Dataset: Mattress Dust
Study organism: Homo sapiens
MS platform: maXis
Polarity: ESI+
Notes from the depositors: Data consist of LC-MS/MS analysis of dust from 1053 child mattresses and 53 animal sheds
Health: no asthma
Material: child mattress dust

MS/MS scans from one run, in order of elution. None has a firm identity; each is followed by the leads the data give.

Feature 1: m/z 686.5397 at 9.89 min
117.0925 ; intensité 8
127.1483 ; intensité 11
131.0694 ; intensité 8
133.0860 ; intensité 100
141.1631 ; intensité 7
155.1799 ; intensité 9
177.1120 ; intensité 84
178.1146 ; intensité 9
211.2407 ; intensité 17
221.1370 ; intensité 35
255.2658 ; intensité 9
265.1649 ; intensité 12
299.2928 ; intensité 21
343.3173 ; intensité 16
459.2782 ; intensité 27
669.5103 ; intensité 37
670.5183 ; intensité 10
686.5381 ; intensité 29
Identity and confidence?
Neutral losses: NH3 to 669.5103. Ion C35H76NO11+, likely [M+NH4]+ of C35H72O11; structure open. A better scan would help confirm this. (p = 0.73).
Structure candidates for C35H72O11 [M+NH4]+, most likely first: CCCCCCCCCCCCCCCOCCOCCOCCOCCOCCOCCOCCOCCOCCOCCO (33%); other (67%)

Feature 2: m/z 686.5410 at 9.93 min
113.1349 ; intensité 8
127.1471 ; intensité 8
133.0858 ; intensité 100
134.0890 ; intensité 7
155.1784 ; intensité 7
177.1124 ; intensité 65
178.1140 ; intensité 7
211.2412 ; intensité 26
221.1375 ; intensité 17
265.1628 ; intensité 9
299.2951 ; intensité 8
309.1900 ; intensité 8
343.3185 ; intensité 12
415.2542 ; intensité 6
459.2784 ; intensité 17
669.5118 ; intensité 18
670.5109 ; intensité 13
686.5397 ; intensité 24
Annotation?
Neutral losses: NH3 to 669.5118. Ion C35H76NO11+, likely [M+NH4]+ of C35H72O11; structure open. A better scan would help confirm this. (p = 0.77).
Structure candidates for C35H72O11 [M+NH4]+, most likely first: CCCCCCCCCCCCCCCOCCOCCOCCOCCOCCOCCOCCOCCOCCOCCO (33%); other (67%)

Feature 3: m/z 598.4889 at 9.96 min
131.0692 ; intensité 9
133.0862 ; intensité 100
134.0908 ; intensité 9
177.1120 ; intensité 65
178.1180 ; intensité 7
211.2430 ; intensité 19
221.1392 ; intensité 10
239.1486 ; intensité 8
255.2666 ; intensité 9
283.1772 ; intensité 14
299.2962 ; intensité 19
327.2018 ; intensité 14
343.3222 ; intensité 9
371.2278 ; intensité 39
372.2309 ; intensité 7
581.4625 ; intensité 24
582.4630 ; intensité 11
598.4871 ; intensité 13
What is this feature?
Neutral losses: NH3 to 581.4625. Tentatively CCCCCCCCCCCCCCCOCCOCCOCCOCCOCCOCCOCCOCCO or a related isomer (C31H64O9, [M+NH4]+). Likely class: Organooxygen compounds. (p = 0.51).
Structure candidates for C31H64O9 [M+NH4]+, most likely first: CCCCCCCCCCCCCCCOCCOCCOCCOCCOCCOCCOCCOCCO (41%); other (59%)

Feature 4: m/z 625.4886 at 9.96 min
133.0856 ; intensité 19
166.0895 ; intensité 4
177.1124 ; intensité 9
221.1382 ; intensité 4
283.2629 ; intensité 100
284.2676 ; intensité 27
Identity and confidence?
Tentatively CCCCCCCCCCCCCCCOCCOCCOCCOCCOCCOCCOCCOCCOCCO or a related isomer (C33H68O10, [M+H]+). (p = 0.56).
Structure candidates for C33H68O10 [M+H]+, most likely first: CCCCCCCCCCCCCCCOCCOCCOCCOCCOCCOCCOCCOCCOCCO (56%); other (44%)

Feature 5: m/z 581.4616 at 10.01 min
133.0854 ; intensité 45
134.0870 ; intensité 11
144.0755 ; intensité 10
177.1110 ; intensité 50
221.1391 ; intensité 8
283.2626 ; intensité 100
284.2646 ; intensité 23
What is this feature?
Tentatively CCCCCCCCCCCCCCCOCCOCCOCCOCCOCCOCCOCCOCCO or a related isomer (C31H64O9, [M+H]+). (p = 0.56).
Structure candidates for C31H64O9 [M+H]+, most likely first: CCCCCCCCCCCCCCCOCCOCCOCCOCCOCCOCCOCCOCCO (56%); other (44%)

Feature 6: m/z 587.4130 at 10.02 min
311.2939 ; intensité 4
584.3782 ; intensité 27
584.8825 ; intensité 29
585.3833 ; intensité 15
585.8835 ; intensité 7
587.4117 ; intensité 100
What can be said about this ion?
The ion is C30H60NaO9+. This ion alone may not settle the call.

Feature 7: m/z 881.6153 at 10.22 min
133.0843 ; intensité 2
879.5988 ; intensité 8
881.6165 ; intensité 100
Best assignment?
Ion formula probably C44H90NaO15+. This ion alone may not settle the call.

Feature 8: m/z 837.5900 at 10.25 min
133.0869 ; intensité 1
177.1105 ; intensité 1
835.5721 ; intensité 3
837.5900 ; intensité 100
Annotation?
Ion formula probably C42H86NaO14+. This ion alone may not settle the call.

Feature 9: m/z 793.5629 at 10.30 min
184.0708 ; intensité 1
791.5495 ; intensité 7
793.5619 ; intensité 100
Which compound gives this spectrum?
Ion formula probably C40H82NaO13+. This ion alone may not settle the call.

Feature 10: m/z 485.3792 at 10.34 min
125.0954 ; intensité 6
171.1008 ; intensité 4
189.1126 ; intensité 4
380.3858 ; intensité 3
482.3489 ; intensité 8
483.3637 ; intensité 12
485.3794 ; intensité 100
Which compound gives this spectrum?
Ion formula probably C26H54NaO6+. This ion alone may not settle the call.

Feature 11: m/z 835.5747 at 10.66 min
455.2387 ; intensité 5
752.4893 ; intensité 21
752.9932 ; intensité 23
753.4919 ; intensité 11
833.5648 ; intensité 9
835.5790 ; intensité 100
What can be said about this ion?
Ion formula probably C42H84NaO14+. A better scan would help confirm this. (p = 0.73).
Structure candidates for C42H84O14 [M+Na]+, most likely first: CCCCCCCCCCCCCCCCCC(=O)OCCOCCOCCOCCOCCOCCOCCOCCOCCOCCOCCOCCO (32%); other (68%)

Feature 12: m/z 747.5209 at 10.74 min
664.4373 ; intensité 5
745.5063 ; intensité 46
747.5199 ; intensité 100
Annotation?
Ion formula probably C38H76NaO12+. A better scan would help confirm this.

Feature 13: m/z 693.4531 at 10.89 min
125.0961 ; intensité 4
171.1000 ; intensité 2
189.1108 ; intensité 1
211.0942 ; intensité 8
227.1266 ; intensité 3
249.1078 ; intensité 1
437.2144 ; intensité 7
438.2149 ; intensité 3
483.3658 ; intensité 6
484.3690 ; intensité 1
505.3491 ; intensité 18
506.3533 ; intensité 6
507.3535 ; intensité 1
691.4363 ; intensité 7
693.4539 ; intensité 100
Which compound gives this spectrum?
Ion formula probably C37H66NaO10+.

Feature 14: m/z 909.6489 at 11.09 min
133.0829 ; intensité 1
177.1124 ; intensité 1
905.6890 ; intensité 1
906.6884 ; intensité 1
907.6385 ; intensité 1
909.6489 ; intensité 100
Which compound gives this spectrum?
Ion formula probably C46H94NaO15+. This ion alone may not settle the call.

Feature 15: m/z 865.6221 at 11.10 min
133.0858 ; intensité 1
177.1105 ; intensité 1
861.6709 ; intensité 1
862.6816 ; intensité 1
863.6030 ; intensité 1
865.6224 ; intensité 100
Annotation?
Ion formula probably C44H90NaO14+. This ion alone may not settle the call.

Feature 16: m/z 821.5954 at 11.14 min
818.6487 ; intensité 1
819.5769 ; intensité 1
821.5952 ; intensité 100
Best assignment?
Ion formula probably C42H86NaO13+. A better scan would help confirm this.

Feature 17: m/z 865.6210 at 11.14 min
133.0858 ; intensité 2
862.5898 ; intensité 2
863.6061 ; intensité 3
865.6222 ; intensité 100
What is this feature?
Ion formula probably C44H90NaO14+. This ion alone may not settle the call.

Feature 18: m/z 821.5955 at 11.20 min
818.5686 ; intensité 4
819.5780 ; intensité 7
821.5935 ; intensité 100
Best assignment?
Ion formula probably C42H86NaO13+. A better scan would help confirm this.

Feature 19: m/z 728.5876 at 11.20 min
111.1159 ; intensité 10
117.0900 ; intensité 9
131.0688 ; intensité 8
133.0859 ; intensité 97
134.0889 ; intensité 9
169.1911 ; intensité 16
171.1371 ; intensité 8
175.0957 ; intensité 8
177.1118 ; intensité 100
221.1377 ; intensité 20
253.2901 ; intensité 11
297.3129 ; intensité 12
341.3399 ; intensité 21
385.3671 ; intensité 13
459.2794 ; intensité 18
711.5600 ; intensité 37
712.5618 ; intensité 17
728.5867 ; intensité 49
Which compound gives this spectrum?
Neutral losses: NH3 to 711.5600. Ion C38H82NO11+, likely [M+NH4]+ of C38H78O11; structure open. A better scan would help confirm this. (p = 0.81).
Structure candidates for C38H78O11 [M+NH4]+, most likely first: CCCCCCCCCCCCCCCCCCOCCOCCOCCOCCOCCOCCOCCOCCOCCOCCO (31%); other (69%)

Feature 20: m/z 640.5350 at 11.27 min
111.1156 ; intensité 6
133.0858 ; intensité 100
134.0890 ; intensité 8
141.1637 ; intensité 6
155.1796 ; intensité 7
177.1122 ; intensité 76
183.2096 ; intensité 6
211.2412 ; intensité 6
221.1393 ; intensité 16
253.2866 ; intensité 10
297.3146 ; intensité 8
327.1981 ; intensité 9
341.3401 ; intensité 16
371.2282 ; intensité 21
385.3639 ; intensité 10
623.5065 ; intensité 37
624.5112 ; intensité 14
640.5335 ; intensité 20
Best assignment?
Neutral losses: NH3 to 623.5065. Tentatively CCCCCCCCCCCCCCCCCCOCCOCCOCCOCCOCCOCCOCCOCCO or a related isomer (C34H70O9, [M+NH4]+). (p = 0.52).
Structure candidates for C34H70O9 [M+NH4]+, most likely first: CCCCCCCCCCCCCCCCCCOCCOCCOCCOCCOCCOCCOCCOCCO (52%); other (48%)

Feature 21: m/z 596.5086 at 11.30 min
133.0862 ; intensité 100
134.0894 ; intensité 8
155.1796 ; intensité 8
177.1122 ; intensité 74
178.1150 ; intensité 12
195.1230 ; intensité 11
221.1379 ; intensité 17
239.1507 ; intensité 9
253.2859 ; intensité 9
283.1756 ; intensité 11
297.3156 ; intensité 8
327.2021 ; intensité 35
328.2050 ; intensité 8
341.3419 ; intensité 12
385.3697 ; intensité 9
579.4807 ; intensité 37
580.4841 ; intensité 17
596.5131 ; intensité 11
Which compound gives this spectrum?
Neutral losses: NH3 to 579.4807. Tentatively CCCCCCCCCCCCCCCCCCOCCOCCOCCOCCOCCOCCOCCO or a related isomer (C32H66O8, [M+NH4]+). Likely class: Organooxygen compounds. (p = 0.52).
Structure candidates for C32H66O8 [M+NH4]+, most likely first: CCCCCCCCCCCCCCCCCCOCCOCCOCCOCCOCCOCCOCCO (52%); other (48%)

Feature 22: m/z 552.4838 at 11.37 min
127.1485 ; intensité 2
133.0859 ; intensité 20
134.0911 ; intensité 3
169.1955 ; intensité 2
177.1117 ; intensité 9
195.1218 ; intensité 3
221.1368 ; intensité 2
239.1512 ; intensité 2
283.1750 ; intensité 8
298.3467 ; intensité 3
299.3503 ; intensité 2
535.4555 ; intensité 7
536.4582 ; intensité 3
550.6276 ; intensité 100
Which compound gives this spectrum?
Ion C30H66NO7+, likely [M+NH4]+ of C30H62O7; structure open. Some main peaks are unassigned, so the spectrum may be mixed.

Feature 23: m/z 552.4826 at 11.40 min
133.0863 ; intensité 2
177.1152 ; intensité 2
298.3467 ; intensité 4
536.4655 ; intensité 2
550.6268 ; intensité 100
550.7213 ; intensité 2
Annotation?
The ion is C30H66NO7+. A better scan would help confirm this. Some main peaks are unassigned, so the spectrum may be mixed.

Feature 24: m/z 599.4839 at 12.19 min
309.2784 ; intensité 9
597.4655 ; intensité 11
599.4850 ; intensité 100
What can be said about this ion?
Ion formula probably C35H67O7+. A better scan would help confirm this.

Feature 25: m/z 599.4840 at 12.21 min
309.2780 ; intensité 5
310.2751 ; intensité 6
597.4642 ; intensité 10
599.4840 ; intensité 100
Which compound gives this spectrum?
Ion formula probably C35H67O7+. A better scan would help confirm this.
